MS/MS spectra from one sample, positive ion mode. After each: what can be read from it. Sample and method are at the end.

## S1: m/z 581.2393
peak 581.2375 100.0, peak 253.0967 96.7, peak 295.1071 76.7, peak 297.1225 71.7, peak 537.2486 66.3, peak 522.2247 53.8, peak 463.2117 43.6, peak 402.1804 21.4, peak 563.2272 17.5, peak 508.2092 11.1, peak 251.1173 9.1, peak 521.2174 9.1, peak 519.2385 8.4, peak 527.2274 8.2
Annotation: Likely formula C33H32N4O6 ([M+H]+, ion C33H33N4O6+). Likely class: Tetrapyrroles and derivatives. Confidence 0.75. Eluted at 2.8 min.
Fragment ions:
- 251.1173 C16H15N2O+
- 253.0967 C15H13N2O2+
- 295.1071 C17H15N2O3+
- 297.1225 C17H17N2O3+
- 402.1804 C24H24N3O3+
- 519.2385 C32H31N4O3+ loss of CH2O3
- 521.2174 C31H29N4O4+ loss of C2H4O2
- 527.2274 C30H31N4O5+ loss of C3H2O
- 537.2486 C32H33N4O4+ loss of CO2
- 563.2272 C33H31N4O5+ loss of H2O
- 581.2375 precursor

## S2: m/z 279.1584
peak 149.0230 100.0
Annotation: Likely formula C16H22O4 ([M+H]+, ion C16H23O4+). Likely class: Benzene and substituted derivatives. Confidence 0.91. Eluted at 2.8 min.
Fragment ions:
- 149.0230 C8H5O3+
Structure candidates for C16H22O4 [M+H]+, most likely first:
- 30% Dibutyl phthalate, CCCCOC(=O)c1ccccc1C(=O)OCCCC
- 8% Diisobutyl phthalate, CC(C)COC(=O)c1ccccc1C(=O)OCC(C)C
- 5% MEHP, CCCCC(CC)COC(=O)c1ccccc1C(=O)O
- 5% Octyl hydrogen phthalate, CCCCCCCCOC(=O)c1ccccc1C(=O)O
- 52% not listed

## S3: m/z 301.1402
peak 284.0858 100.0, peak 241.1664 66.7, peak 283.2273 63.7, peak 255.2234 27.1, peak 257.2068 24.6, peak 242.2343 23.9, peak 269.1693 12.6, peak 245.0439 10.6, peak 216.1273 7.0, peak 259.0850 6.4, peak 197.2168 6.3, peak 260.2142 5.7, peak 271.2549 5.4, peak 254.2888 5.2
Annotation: Best ion formula, uncertain: C16H22NaO4+. This scan alone may not settle the call. Eluted at 2.9 min.

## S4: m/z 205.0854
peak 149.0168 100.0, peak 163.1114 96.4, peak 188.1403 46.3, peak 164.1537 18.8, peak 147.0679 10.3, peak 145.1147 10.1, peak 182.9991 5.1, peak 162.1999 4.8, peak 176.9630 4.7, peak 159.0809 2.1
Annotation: Best ion formula, uncertain: C12H13O3+. This scan alone may not settle the call. Some main peaks are unassigned, so the spectrum may be mixed. Eluted at 2.9 min.

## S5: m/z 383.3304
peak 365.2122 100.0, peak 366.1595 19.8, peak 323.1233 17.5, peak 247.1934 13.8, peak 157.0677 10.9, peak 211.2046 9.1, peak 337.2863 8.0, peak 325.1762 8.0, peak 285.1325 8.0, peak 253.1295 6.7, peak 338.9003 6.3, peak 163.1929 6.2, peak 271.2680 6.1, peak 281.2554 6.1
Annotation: Best ion formula, uncertain: C27H43O+. This scan alone may not settle the call. Eluted at 3.0 min.

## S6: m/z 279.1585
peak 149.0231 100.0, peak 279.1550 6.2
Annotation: Likely formula C16H22O4 ([M+H]+, ion C16H23O4+). Likely class: Benzene and substituted derivatives. Confidence 0.77. Eluted at 3.0 min.
Fragment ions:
- 149.0231 C8H5O3+
Structure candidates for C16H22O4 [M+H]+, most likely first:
- 27% Dibutyl phthalate, CCCCOC(=O)c1ccccc1C(=O)OCCCC
- 6% Octyl hydrogen phthalate, CCCCCCCCOC(=O)c1ccccc1C(=O)O
- 6% Diisobutyl phthalate, CC(C)COC(=O)c1ccccc1C(=O)OCC(C)C
- 61% not listed

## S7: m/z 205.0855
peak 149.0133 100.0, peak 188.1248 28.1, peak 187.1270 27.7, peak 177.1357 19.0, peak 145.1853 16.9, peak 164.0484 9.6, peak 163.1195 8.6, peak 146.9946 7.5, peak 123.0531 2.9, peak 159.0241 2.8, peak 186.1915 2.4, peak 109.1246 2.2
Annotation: Best ion formula, uncertain: C12H13O3+. This scan alone may not settle the call. Some main peaks are unassigned, so the spectrum may be mixed. Eluted at 3.0 min.

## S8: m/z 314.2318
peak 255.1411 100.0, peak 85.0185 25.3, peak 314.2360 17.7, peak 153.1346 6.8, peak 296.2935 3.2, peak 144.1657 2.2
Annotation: Best ion formula, uncertain: C17H32NO4+. This scan alone may not settle the call. Some main peaks are unassigned, so the spectrum may be mixed. Eluted at 3.2 min.

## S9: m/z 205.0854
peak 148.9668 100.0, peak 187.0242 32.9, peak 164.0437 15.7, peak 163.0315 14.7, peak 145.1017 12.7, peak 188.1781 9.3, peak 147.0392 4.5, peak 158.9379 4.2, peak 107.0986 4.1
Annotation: Best ion formula, uncertain: C12H13O3+. This scan alone may not settle the call. Some main peaks are unassigned, so the spectrum may be mixed. Eluted at 3.2 min.

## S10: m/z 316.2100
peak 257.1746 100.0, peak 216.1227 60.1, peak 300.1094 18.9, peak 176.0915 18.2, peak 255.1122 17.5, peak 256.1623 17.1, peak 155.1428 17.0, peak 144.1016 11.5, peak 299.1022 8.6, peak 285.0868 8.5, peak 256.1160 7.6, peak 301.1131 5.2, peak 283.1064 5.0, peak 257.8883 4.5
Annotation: Likely formula C16H29NO5 ([M+H]+, ion C16H30NO5+). This scan alone may not settle the call. Confidence 0.70. Eluted at 3.2 min.
Fragment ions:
- 144.1016 C7H14NO2+
- 155.1428 C10H19O+
- 176.0915 C7H14NO4+
- 216.1227 C10H18NO4+
- 257.1746 C14H25O4+ loss of C2H5NO
Structure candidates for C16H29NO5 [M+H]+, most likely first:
- 23% COC(=O)CCC(=O)OCCN1C(C)(C)CC(O)CC1(C)C
- 10% C=C(CC(=O)OC)OOCCN1C(C)(C)CC(O)CC1(C)C
- 67% not listed

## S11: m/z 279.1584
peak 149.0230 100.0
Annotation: Likely formula C16H22O4 ([M+H]+, ion C16H23O4+). Likely class: Benzene and substituted derivatives. Confidence 0.80. Eluted at 3.3 min.
Fragment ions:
- 149.0230 C8H5O3+
Structure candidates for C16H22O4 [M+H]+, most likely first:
- 29% Dibutyl phthalate, CCCCOC(=O)c1ccccc1C(=O)OCCCC
- 8% Diisobutyl phthalate, CC(C)COC(=O)c1ccccc1C(=O)OCC(C)C
- 7% Octyl hydrogen phthalate, CCCCCCCCOC(=O)c1ccccc1C(=O)O
- 56% not listed

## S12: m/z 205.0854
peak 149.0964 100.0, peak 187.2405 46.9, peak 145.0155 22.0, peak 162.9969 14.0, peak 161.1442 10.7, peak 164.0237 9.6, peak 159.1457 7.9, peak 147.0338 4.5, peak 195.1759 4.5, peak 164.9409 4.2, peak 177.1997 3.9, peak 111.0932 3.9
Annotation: Composition C12H13O3+; not identified further. This scan alone may not settle the call. Confidence 0.95. Eluted at 3.3 min.
Fragment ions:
- 149.0964 C10H13O+ loss of C2O2

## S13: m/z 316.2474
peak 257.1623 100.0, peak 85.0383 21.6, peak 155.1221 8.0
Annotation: Composition C17H34NO4+; not identified further. This scan alone may not settle the call. Eluted at 3.4 min.

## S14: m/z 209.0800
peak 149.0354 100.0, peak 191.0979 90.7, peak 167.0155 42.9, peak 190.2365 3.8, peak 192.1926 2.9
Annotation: Best ion formula, uncertain: C11H13O4+. This scan alone may not settle the call. Some main peaks are unassigned, so the spectrum may be mixed. Eluted at 3.5 min.

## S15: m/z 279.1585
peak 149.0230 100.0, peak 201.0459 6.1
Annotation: Likely formula C16H22O4 ([M+H]+, ion C16H23O4+). Confidence 0.91. Eluted at 3.5 min.
Fragment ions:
- 149.0230 C8H5O3+
Structure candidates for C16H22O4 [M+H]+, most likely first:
- 30% Dibutyl phthalate, CCCCOC(=O)c1ccccc1C(=O)OCCCC
- 8% Diisobutyl phthalate, CC(C)COC(=O)c1ccccc1C(=O)OCC(C)C
- 5% MEHP, CCCCC(CC)COC(=O)c1ccccc1C(=O)O
- 5% Octyl hydrogen phthalate, CCCCCCCCOC(=O)c1ccccc1C(=O)O
- 52% not listed

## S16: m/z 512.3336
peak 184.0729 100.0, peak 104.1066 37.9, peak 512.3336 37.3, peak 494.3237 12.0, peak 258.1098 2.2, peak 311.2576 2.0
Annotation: A weak lead: LPC 16:0;O, C24H50NO8P, [M+H]+. Confidence 0.99. Eluted at 3.6 min.
Fragment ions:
- 104.1066 C5H14NO+
- 184.0729 C5H15NO4P+
- 494.3237 C24H49NO7P+ loss of H2O
- 512.3336 precursor

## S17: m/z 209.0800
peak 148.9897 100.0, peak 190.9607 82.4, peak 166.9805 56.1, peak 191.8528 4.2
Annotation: Reads as calcium adduct ion (CaC5H17N2O4+). This scan alone may not settle the call. Confidence 0.70. Eluted at 3.7 min.

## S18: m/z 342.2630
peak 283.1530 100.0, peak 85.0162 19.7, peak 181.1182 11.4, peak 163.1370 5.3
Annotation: Best ion formula, uncertain: C19H36NO4+. This scan alone may not settle the call. Some main peaks are unassigned, so the spectrum may be mixed. Eluted at 3.8 min.

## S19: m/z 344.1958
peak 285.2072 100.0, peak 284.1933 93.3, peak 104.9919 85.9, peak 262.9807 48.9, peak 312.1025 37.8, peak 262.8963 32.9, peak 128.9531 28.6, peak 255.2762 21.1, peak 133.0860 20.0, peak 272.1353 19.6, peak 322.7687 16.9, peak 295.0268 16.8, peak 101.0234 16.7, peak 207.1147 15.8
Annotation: Low-mass fragments fit 133.0860 C6H13O3+, 101.0234 C4H5O3+. Commonly read as 133.0860 (polyethylene glycol unit), though other structures fit. No formula scored well. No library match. Eluted at 3.8 min.

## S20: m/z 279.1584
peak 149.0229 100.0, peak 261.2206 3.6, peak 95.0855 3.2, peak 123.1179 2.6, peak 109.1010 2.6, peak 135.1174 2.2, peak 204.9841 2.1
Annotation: Tentatively Dibutyl phthalate, CCCCOC(=O)c1ccccc1C(=O)OCCCC or a related isomer (C16H22O4, [M+H]+). Likely class: Benzene and substituted derivatives. Confidence 0.51. Eluted at 3.9 min.
Fragment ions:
- 149.0229 C8H5O3+
Structure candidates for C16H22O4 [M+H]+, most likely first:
- 51% Dibutyl phthalate, CCCCOC(=O)c1ccccc1C(=O)OCCCC
- 7% Diisobutyl phthalate, CC(C)COC(=O)c1ccccc1C(=O)OCC(C)C
- 5% MEHP, CCCCC(CC)COC(=O)c1ccccc1C(=O)O
- 37% not listed

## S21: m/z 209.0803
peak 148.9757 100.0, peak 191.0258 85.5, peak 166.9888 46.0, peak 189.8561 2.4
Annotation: Best ion formula, uncertain: C11H13O4+. This scan alone may not settle the call. Some main peaks are unassigned, so the spectrum may be mixed. Eluted at 4.0 min.

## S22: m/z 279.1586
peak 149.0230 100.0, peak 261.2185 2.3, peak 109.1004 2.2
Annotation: Tentatively Dibutyl phthalate, CCCCOC(=O)c1ccccc1C(=O)OCCCC or a related isomer (C16H22O4, [M+H]+). Likely class: Benzene and substituted derivatives. Confidence 0.52. Eluted at 4.1 min.
Fragment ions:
- 149.0230 C8H5O3+
Structure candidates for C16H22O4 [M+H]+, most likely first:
- 52% Dibutyl phthalate, CCCCOC(=O)c1ccccc1C(=O)OCCCC
- 7% Diisobutyl phthalate, CC(C)COC(=O)c1ccccc1C(=O)OCC(C)C
- 5% MEHP, CCCCC(CC)COC(=O)c1ccccc1C(=O)O
- 36% not listed

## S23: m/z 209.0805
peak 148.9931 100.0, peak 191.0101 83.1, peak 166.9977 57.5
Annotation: Best ion formula, uncertain: C11H13O4+. This scan alone may not settle the call. Some main peaks are unassigned, so the spectrum may be mixed. Eluted at 4.2 min.

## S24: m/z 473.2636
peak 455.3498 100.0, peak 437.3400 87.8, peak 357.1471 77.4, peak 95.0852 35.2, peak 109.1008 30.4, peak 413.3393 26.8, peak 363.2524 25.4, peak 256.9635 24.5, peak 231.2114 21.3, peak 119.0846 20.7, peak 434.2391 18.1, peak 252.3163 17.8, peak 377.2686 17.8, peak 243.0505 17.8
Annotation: Low-mass fragments fit 109.1008 C8H13+, 95.0852 C7H11+. No formula scored well. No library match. Eluted at 4.2 min.

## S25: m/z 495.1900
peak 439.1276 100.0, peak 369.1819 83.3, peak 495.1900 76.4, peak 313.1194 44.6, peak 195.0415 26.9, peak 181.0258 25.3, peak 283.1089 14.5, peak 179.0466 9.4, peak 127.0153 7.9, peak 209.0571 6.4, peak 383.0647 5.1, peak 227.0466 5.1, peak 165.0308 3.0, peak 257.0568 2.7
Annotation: Neutral losses: C4H8 to 439.1276. Formula candidates: C21H37O9P2+, score 0.42. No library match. Eluted at 4.2 min.

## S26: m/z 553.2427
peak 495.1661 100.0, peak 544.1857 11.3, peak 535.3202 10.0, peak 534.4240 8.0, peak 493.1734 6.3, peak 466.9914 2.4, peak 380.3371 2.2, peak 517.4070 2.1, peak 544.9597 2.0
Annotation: No formula scored well. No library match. Eluted at 4.4 min.

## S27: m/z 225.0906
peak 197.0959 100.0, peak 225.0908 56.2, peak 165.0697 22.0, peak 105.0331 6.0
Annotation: [M+H-H2O]+ of C15H14O3; best candidate, uncertain: methyl 2-hydroxy-2,2-diphenylacetate, COC(=O)C(O)(c1ccccc1)c1ccccc1. Confidence 0.69. Eluted at 4.4 min.
Fragment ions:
- 105.0331 C7H5O+
- 165.0697 C13H9+ loss of C2H4O2
- 197.0959 C14H13O+ loss of CO
- 225.0908 precursor
Structure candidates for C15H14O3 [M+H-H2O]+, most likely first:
- 69% methyl 2-hydroxy-2,2-diphenylacetate, COC(=O)C(O)(c1ccccc1)c1ccccc1
- 31% not listed

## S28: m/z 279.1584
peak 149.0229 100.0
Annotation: Likely formula C16H22O4 ([M+H]+, ion C16H23O4+). Likely class: Benzene and substituted derivatives. Confidence 0.70. Eluted at 4.6 min.
Fragment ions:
- 149.0229 C8H5O3+
Structure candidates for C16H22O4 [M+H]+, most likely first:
- 29% Dibutyl phthalate, CCCCOC(=O)c1ccccc1C(=O)OCCCC
- 8% Diisobutyl phthalate, CC(C)COC(=O)c1ccccc1C(=O)OCC(C)C
- 6% Octyl hydrogen phthalate, CCCCCCCCOC(=O)c1ccccc1C(=O)O
- 57% not listed

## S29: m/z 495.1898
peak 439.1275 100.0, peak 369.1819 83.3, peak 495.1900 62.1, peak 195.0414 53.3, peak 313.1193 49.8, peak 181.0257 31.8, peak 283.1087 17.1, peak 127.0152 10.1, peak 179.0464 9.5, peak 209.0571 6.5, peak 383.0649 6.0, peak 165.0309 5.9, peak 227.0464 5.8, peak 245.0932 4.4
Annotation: Neutral losses: C4H8 to 439.1275. Formula candidates: C21H37O9P2+, score 0.50. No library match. Eluted at 4.6 min.

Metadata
Species: Homo sapiens
Instrument: LTQ Velos ETD
Sample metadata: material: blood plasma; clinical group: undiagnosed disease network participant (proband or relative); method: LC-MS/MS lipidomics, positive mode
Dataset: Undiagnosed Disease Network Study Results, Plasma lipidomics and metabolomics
